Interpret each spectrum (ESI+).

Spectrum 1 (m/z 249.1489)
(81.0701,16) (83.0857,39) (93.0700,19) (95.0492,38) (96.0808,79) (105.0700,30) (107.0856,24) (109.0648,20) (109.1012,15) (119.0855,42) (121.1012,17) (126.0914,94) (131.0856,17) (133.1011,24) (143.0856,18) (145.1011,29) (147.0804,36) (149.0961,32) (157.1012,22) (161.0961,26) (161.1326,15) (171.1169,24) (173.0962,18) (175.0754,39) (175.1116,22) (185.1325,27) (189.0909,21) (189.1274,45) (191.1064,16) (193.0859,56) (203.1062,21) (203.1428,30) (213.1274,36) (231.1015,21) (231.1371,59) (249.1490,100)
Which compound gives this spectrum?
Composition C15H21O3+; not identified further. Elutes at 7.0 min.
Peak assignments: 81.0701 C6H9+ | 83.0857 C6H11+ | 93.0700 C7H9+ | 95.0492 C6H7O+ | 105.0700 C8H9+ | 107.0856 C8H11+ | 109.0648 C7H9O+ | 109.1012 C8H13+ | 119.0855 C9H11+ | 131.0856 C10H11+ | 133.1011 C10H13+ | 143.0856 C11H11+ | 145.1011 C11H13+ | 147.0804 C10H11O+ | 149.0961 C10H13O+ | 157.1012 C12H13+ loss of C3H8O3 | 161.0961 C11H13O+ loss of C4H8O2 | 161.1326 C12H17+ loss of C3H4O3 | 171.1169 C13H15+ loss of C2H6O3 | 173.0962 C12H13O+ loss of C3H8O2 | 175.0754 C11H11O2+ loss of C4H10O | 175.1116 C12H15O+ loss of C3H6O2 | 185.1325 C14H17+ loss of CH2O2 + H2O | 189.0909 C12H13O2+ loss of C3H8O | 189.1274 C13H17O+ loss of C2H4O2 | 191.1064 C12H15O2+ loss of C3H6O | 193.0859 C11H13O3+ loss of C4H8 | 203.1062 C13H15O2+ loss of C2H6O | 203.1428 C14H19O+ loss of CH2O2 | 213.1274 C15H17O+ loss of 2 H2O | 231.1371 C15H19O2+ loss of H2O | 249.1490 C15H21O3+ (precursor)

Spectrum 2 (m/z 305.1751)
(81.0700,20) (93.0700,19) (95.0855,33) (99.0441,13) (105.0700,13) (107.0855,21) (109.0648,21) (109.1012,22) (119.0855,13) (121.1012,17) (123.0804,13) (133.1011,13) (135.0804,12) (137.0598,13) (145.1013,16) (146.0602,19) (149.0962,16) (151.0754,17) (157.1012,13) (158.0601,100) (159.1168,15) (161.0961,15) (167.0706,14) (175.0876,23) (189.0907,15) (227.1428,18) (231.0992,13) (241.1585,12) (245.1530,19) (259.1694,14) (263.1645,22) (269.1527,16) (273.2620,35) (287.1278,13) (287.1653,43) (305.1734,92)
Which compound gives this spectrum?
Composition C18H25O4+; not identified further. A better scan would help confirm this. Elutes at 6.9 min.
Peak assignments: 81.0700 C6H9+ | 93.0700 C7H9+ | 95.0855 C7H11+ | 99.0441 C5H7O2+ | 105.0700 C8H9+ | 107.0855 C8H11+ | 109.0648 C7H9O+ | 109.1012 C8H13+ | 119.0855 C9H11+ | 123.0804 C8H11O+ | 133.1011 C10H13+ | 135.0804 C9H11O+ | 137.0598 C8H9O2+ | 145.1013 C11H13+ | 149.0962 C10H13O+ | 151.0754 C9H11O2+ | 157.1012 C12H13+ | 159.1168 C12H15+ | 161.0961 C11H13O+ | 167.0706 C9H11O3+ | 189.0907 C12H13O2+ | 227.1428 C16H19O+ loss of C2H6O3 | 241.1585 C17H21O+ loss of CH2O2 + H2O | 245.1530 C16H21O2+ loss of C2H4O2 | 259.1694 C17H23O2+ loss of CH2O2 | 263.1645 C16H23O3+ loss of C2H2O | 269.1527 C18H21O2+ loss of 2 H2O | 305.1734 C18H25O4+ (precursor)
Ranked candidates for C18H24O4 [M+H]+: C=C1CCC(C2CC(=O)OC2=O)C(=O)CCC2C1CC2(C)C: 0.06 | C=CCC1=C(C)C(O)(C=CC(C)=CC(=O)O)C(C)(C)CC1=O: 0.06 | CC(C=CC1(O)C(C)=C(C2CC2)C(=O)CC1(C)C)=CC(=O)O: 0.06 | other: 0.82

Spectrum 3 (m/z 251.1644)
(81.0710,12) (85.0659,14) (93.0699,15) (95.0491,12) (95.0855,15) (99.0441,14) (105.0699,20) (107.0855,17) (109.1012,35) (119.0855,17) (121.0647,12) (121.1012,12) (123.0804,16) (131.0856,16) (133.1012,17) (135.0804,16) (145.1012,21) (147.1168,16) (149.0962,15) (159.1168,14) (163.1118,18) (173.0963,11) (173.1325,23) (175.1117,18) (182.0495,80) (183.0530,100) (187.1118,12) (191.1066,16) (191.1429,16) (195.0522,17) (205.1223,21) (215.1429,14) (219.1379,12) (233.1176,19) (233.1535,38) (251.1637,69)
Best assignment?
Ion C15H23O3+, likely [M+H]+ of C15H22O3; structure open. Elutes at 7.2 min.
Peak assignments: 93.0699 C7H9+ | 95.0491 C6H7O+ | 95.0855 C7H11+ | 99.0441 C5H7O2+ | 105.0699 C8H9+ | 107.0855 C8H11+ | 109.1012 C8H13+ | 119.0855 C9H11+ | 121.0647 C8H9O+ | 123.0804 C8H11O+ | 131.0856 C10H11+ | 133.1012 C10H13+ | 135.0804 C9H11O+ | 145.1012 C11H13+ | 147.1168 C11H15+ | 149.0962 C10H13O+ | 159.1168 C12H15+ loss of C3H8O3 | 163.1118 C11H15O+ loss of C4H8O2 | 173.0963 C12H13O+ loss of C3H10O2 | 173.1325 C13H17+ loss of C2H6O3 | 175.1117 C12H15O+ loss of C3H8O2 | 187.1118 C13H15O+ loss of C2H8O2 | 191.1066 C12H15O2+ loss of C3H8O | 191.1429 C13H19O+ loss of C2H4O2 | 205.1223 C13H17O2+ loss of C2H6O | 215.1429 C15H19O+ loss of 2 H2O | 219.1379 C14H19O2+ loss of CH4O | 233.1535 C15H21O2+ loss of H2O | 251.1637 C15H23O3+ (precursor)

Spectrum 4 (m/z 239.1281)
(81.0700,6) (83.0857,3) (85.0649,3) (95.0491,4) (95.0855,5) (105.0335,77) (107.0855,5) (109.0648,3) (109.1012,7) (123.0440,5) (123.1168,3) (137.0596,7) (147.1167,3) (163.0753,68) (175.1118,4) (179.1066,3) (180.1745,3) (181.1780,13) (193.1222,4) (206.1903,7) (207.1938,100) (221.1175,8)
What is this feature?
Ion C13H19O4+, likely [M+H]+ of C13H18O4; structure open. Class: Benzene and substituted derivatives. Elutes at 7.6 min.
Peak assignments: 81.0700 C6H9+ | 95.0855 C7H11+ | 105.0335 C7H5O+ | 107.0855 C8H11+ | 109.1012 C8H13+ | 123.0440 C7H7O2+ | 137.0596 C8H9O2+ | 163.0753 C10H11O2+ loss of C3H8O2 | 193.1222 C12H17O2+ loss of CH2O2 | 221.1175 C13H17O3+ loss of H2O

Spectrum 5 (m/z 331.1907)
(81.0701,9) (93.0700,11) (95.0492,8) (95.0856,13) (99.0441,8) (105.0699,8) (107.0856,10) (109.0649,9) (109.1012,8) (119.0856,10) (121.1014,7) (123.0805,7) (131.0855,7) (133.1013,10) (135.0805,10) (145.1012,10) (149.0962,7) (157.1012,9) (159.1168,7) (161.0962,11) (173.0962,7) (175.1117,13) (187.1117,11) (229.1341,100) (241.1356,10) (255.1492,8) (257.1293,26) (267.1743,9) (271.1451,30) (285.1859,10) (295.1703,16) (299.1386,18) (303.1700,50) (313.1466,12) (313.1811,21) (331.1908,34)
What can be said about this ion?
Best ion formula, uncertain: C20H27O4+. Much of the strong signal is not assigned to this ion. Elutes at 7.5 min.

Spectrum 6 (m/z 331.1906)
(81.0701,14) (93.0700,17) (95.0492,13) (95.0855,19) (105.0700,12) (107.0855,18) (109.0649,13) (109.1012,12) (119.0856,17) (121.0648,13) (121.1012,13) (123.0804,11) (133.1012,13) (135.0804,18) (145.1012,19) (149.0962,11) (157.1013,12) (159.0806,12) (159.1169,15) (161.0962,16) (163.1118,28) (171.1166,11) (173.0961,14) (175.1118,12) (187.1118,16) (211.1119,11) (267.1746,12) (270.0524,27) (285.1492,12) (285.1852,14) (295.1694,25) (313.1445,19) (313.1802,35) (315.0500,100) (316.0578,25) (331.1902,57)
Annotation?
Composition C20H27O4+; not identified further. Elutes at 7.4 min.
Peak assignments: 81.0701 C6H9+ | 93.0700 C7H9+ | 95.0492 C6H7O+ | 95.0855 C7H11+ | 105.0700 C8H9+ | 107.0855 C8H11+ | 109.0649 C7H9O+ | 109.1012 C8H13+ | 119.0856 C9H11+ | 121.0648 C8H9O+ | 123.0804 C8H11O+ | 133.1012 C10H13+ | 135.0804 C9H11O+ | 145.1012 C11H13+ | 149.0962 C10H13O+ | 157.1013 C12H13+ | 159.0806 C11H11O+ | 159.1169 C12H15+ | 161.0962 C11H13O+ | 163.1118 C11H15O+ | 171.1166 C13H15+ | 173.0961 C12H13O+ | 175.1118 C12H15O+ | 187.1118 C13H15O+ | 211.1119 C15H15O+ | 267.1746 C19H23O+ loss of CH2O2 + H2O | 285.1492 C18H21O3+ loss of C2H6O | 285.1852 C19H25O2+ loss of CH2O2 | 295.1694 C20H23O2+ loss of 2 H2O | 313.1802 C20H25O3+ loss of H2O | 331.1902 C20H27O4+ (precursor)

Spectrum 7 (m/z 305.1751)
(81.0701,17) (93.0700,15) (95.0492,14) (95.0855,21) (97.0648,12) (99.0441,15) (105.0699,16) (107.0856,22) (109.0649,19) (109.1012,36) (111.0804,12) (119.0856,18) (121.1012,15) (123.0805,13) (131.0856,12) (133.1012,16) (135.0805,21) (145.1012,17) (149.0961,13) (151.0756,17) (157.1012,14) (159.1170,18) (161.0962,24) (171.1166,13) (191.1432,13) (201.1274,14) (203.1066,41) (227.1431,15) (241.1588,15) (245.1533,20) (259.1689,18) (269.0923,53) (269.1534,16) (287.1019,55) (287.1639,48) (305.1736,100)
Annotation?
Composition C18H25O4+; not identified further. Elutes at 7.6 min.
Peak assignments: 81.0701 C6H9+ | 93.0700 C7H9+ | 95.0492 C6H7O+ | 95.0855 C7H11+ | 97.0648 C6H9O+ | 99.0441 C5H7O2+ | 105.0699 C8H9+ | 107.0856 C8H11+ | 109.0649 C7H9O+ | 109.1012 C8H13+ | 111.0804 C7H11O+ | 119.0856 C9H11+ | 123.0805 C8H11O+ | 131.0856 C10H11+ | 133.1012 C10H13+ | 135.0805 C9H11O+ | 145.1012 C11H13+ | 149.0961 C10H13O+ | 151.0756 C9H11O2+ | 157.1012 C12H13+ | 159.1170 C12H15+ | 161.0962 C11H13O+ | 171.1166 C13H15+ | 191.1432 C13H19O+ | 201.1274 C14H17O+ | 203.1066 C13H15O2+ | 227.1431 C16H19O+ loss of C2H6O3 | 241.1588 C17H21O+ loss of CH2O2 + H2O | 245.1533 C16H21O2+ loss of C2H4O2 | 259.1689 C17H23O2+ loss of CH2O2 | 269.1534 C18H21O2+ loss of 2 H2O | 287.1639 C18H23O3+ loss of H2O | 305.1736 C18H25O4+ (precursor)

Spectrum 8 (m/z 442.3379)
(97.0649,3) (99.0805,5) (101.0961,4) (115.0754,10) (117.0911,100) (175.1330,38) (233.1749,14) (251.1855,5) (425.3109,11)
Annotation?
[M+NH4]+ of C21H44O8; probably PPG (7), CC(O)COC(C)COC(C)COC(C)COC(C)COC(C)COC(C)CO or a near isomer. Class: Organooxygen compounds. Elutes at 7.1 min.
Peak assignments: 99.0805 C6H11O+ | 115.0754 C6H11O2+ | 117.0911 C6H13O2+ | 175.1330 C9H19O3+ | 233.1749 C12H25O4+ | 251.1855 C12H27O5+ | 425.3109 C21H45O8+ loss of NH3
Ranked candidates for C21H44O8 [M+NH4]+: PPG (7), CC(O)COC(C)COC(C)COC(C)COC(C)COC(C)COC(C)CO: 0.43 | OCCCOCCCOCCCOCCCOCCCOCCCOCCCO: 0.10 | CC(O)COCC(C)OCC(C)OCC(C)OCC(C)OCC(C)OCC(C)O: 0.07 | other: 0.40

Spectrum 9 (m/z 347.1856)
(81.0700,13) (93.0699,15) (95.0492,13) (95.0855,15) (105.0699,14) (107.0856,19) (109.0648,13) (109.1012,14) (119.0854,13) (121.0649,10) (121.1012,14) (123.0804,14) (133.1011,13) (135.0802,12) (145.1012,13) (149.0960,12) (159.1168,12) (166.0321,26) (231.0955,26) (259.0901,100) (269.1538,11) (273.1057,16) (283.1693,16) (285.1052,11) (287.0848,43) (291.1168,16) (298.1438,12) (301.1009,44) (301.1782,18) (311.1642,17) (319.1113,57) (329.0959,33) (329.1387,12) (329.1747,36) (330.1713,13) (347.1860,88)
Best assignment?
Composition C20H27O5+; not identified further. Elutes at 7.4 min.

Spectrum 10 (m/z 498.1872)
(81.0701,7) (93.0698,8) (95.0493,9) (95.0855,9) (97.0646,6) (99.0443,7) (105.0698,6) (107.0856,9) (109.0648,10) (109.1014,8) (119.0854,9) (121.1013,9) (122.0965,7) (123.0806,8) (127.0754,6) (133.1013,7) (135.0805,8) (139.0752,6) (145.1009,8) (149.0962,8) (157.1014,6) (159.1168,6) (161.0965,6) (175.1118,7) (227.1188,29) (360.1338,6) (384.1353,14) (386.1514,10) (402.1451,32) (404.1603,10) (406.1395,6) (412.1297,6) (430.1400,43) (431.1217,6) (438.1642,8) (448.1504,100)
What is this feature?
Fragments with one fitting formula: 159.1168 C12H15+, 157.1014 C12H13+, 149.0962 C10H13O+, 145.1009 C11H13+, 135.0805 C9H11O+, 133.1013 C10H13+, 127.0754 C7H11O2+, 123.0806 C8H11O+, 122.0965 C8H12N+, 119.0854 C9H11+, 109.1014 C8H13+, 109.0648 C7H9O+, 107.0856 C8H11+, 105.0698 C8H9+, 99.0443 C5H7O2+, 97.0646 C6H9O+, 95.0855 C7H11+, 95.0493 C6H7O+, 93.0698 C7H9+, 81.0701 C6H9+. No confident formula. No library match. Elutes at 7.4 min.

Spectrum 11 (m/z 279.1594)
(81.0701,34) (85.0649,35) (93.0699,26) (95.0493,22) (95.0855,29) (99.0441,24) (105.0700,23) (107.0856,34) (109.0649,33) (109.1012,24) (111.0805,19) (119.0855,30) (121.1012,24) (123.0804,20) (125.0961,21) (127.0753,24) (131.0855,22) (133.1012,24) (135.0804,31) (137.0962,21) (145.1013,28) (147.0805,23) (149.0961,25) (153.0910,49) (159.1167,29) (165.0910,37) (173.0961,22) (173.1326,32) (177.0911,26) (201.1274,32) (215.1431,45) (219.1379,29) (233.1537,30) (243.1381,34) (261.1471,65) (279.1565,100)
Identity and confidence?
Losses from the precursor: 2 H2O to 243.1381, CH2O2 to 233.1537, C2H4O2 to 219.1379, CH2O2 + H2O to 215.1431. Fragments with one fitting formula: 173.1326 C13H17+, 159.1167 C12H15+, 153.0910 C9H13O2+, 149.0961 C10H13O+, 145.1013 C11H13+, 137.0962 C9H13O+, 135.0804 C9H11O+, 133.1012 C10H13+, 131.0855 C10H11+, 127.0753 C7H11O2+, 125.0961 C8H13O+, 123.0804 C8H11O+, 119.0855 C9H11+, 111.0805 C7H11O+, 109.1012 C8H13+, 109.0649 C7H9O+, 107.0856 C8H11+, 105.0700 C8H9+, 99.0441 C5H7O2+, 95.0855 C7H11+, 95.0493 C6H7O+, 93.0699 C7H9+, 85.0649 C5H9O+, 81.0701 C6H9+. No confident formula. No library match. Elutes at 7.1 min.

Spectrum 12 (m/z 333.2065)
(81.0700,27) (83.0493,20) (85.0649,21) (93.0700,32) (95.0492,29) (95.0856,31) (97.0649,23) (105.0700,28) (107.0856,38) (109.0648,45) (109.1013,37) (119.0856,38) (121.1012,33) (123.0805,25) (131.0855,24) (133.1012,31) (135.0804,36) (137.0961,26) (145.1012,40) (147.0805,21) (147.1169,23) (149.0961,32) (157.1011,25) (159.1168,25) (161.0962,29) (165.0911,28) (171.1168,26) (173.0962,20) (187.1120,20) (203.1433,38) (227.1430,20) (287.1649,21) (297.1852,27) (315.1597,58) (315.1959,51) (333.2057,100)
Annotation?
Composition C20H29O4+; not identified further. Elutes at 7.6 min.
Peak assignments: 81.0700 C6H9+ | 83.0493 C5H7O+ | 85.0649 C5H9O+ | 93.0700 C7H9+ | 95.0492 C6H7O+ | 95.0856 C7H11+ | 97.0649 C6H9O+ | 105.0700 C8H9+ | 107.0856 C8H11+ | 109.0648 C7H9O+ | 109.1013 C8H13+ | 119.0856 C9H11+ | 123.0805 C8H11O+ | 131.0855 C10H11+ | 133.1012 C10H13+ | 135.0804 C9H11O+ | 137.0961 C9H13O+ | 145.1012 C11H13+ | 147.0805 C10H11O+ | 147.1169 C11H15+ | 149.0961 C10H13O+ | 157.1011 C12H13+ | 159.1168 C12H15+ | 161.0962 C11H13O+ | 165.0911 C10H13O2+ | 171.1168 C13H15+ | 173.0962 C12H13O+ | 187.1120 C13H15O+ | 203.1433 C14H19O+ | 227.1430 C16H19O+ | 287.1649 C18H23O3+ loss of C2H6O | 297.1852 C20H25O2+ loss of 2 H2O | 315.1959 C20H27O3+ loss of H2O | 333.2057 C20H29O4+ (precursor)

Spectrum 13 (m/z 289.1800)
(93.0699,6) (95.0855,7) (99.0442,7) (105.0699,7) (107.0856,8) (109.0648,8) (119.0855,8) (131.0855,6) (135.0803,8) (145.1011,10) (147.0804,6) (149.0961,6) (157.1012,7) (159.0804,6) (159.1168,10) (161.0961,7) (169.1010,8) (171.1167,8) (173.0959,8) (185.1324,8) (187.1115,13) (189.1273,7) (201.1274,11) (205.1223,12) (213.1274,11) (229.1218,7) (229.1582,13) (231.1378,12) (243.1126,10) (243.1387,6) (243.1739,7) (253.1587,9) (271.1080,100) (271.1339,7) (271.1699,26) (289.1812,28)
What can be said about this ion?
Composition C18H25O3+; not identified further. Elutes at 7.0 min.

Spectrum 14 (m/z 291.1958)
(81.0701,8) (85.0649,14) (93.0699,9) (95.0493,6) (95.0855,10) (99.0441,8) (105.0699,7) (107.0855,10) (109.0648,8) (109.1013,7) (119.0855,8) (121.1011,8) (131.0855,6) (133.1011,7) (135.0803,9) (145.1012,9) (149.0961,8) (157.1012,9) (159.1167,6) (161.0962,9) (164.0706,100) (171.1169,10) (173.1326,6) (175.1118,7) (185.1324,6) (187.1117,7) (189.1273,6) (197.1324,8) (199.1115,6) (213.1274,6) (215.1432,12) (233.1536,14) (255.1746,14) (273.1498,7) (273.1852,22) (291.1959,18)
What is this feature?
Composition C18H27O3+; not identified further. Elutes at 7.1 min.

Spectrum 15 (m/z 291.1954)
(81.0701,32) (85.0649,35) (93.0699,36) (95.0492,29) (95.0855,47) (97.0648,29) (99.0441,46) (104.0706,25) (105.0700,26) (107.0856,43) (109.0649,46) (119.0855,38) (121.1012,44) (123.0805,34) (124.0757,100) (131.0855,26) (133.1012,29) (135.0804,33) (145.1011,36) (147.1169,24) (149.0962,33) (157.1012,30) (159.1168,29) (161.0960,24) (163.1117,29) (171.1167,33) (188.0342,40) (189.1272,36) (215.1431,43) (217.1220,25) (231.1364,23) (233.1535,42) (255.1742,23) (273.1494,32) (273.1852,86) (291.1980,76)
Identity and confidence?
Losses from the precursor: H2O to 273.1852, 2 H2O to 255.1742. Fragments with one fitting formula: 171.1167 C13H15+, 163.1117 C11H15O+, 159.1168 C12H15+, 157.1012 C12H13+, 149.0962 C10H13O+, 147.1169 C11H15+, 145.1011 C11H13+, 135.0804 C9H11O+, 133.1012 C10H13+, 131.0855 C10H11+, 123.0805 C8H11O+, 119.0855 C9H11+, 109.0649 C7H9O+, 107.0856 C8H11+, 105.0700 C8H9+, 99.0441 C5H7O2+, 97.0648 C6H9O+, 95.0855 C7H11+, 95.0492 C6H7O+, 93.0699 C7H9+, 85.0649 C5H9O+, 81.0701 C6H9+. No confident formula. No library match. Elutes at 6.8 min.

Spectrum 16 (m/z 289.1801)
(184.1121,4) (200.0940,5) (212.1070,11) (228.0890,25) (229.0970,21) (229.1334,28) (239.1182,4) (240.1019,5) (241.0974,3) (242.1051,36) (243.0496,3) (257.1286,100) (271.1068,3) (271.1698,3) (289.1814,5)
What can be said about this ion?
Probably not a sample metabolite as such: calcium adduct ion, CaC12H29N2O3+. Elutes at 7.3 min.

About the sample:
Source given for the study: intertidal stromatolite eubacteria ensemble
Acquired on: Q Exactive
Study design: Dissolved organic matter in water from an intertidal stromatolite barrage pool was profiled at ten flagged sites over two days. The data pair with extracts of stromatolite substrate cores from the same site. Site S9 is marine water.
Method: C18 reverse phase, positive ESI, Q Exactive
Setting: stromatolite barrage pool
Material: pool water (dissolved organic matter)
Site: S10
Data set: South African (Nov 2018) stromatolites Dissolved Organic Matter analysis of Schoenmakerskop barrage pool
